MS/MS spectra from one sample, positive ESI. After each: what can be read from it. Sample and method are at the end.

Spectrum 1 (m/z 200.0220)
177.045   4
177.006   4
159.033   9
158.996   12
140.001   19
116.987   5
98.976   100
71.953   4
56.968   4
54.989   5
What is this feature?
Probably not a sample metabolite as such: calcium adduct ion, CaC6H10NO4+. (p = 0.80). RT = 18.4 min

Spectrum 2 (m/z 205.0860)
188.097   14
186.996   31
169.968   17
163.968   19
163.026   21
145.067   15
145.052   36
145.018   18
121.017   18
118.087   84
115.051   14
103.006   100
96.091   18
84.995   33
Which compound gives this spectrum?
Ion formula probably C12H13O3+. This spectrum alone may not be enough to confirm it. Some main peaks are unassigned, so the spectrum may be mixed. RT = 18.6 min

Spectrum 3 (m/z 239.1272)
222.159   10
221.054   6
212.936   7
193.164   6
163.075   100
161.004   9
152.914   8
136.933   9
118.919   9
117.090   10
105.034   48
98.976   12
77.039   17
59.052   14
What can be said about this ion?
Ion formula probably C13H19O4+. This spectrum alone may not be enough to confirm it. (p = 0.64). RT = 18.7 min.
Annotated peaks: 77.039 C6H5+; 105.034 C7H5O+; 163.075 C10H11O2+

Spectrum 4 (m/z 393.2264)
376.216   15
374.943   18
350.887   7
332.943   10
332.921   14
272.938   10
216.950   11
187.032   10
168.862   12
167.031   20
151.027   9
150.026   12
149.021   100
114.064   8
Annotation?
Ion formula probably C22H33O6+. This scan alone may not settle the call. Some main peaks are unassigned, so the spectrum may be mixed. RT = 18.5 min

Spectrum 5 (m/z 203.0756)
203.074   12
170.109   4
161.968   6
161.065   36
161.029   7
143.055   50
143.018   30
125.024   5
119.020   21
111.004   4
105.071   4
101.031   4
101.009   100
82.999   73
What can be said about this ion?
Losses from the precursor: C2H2O to 161.065, C2H4O2 to 143.055. No confident formula. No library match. RT = 18.4 min

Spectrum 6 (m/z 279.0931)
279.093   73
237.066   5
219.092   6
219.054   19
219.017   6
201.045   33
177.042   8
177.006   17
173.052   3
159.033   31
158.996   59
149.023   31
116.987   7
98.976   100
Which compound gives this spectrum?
Ion formula C18H16OP+; adduct and structure open. Some main peaks are unassigned, so the spectrum may be mixed. RT = 18.2 min

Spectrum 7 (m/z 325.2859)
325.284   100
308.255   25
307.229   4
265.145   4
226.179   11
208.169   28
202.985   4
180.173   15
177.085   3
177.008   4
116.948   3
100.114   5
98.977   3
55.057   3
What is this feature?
No confident formula. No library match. RT = 18.4 min

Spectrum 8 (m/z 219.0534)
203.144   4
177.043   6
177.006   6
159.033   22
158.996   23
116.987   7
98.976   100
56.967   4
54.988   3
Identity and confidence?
Likely metal adduct ion. (p = 0.60). RT = 18.4 min

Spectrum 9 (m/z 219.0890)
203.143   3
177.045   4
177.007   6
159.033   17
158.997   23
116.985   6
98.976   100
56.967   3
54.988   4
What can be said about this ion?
Likely metal adduct ion. (p = 0.71). RT = 18.2 min

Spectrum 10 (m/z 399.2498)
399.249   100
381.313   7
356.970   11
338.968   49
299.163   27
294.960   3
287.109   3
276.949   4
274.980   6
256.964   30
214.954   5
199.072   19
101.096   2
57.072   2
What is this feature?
Ion formula probably C18H40O7P+. This scan alone may not settle the call. RT = 18.8 min

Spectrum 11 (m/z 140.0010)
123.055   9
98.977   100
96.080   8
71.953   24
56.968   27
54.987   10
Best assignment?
Likely inorganic or metal-containing ion. (p = 0.80). RT = 18.4 min

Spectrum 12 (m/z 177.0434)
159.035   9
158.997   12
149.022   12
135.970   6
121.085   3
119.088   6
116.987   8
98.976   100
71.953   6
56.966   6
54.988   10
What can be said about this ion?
Likely metal adduct ion. (p = 0.84). RT = 18.3 min

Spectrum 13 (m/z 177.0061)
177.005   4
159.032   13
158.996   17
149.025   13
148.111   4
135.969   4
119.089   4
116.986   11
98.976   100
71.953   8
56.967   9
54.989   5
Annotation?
Likely metal adduct ion. (p = 0.59). RT = 18.7 min

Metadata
Organism or sample type: Rattus norvegicus
This injection: material: plasma; method: reversed phase LC-QTOF; genotype: low capacity runner; treatment: caloric restriction 40%; feeding state: Fast; time: 52 weeks of diet
Title: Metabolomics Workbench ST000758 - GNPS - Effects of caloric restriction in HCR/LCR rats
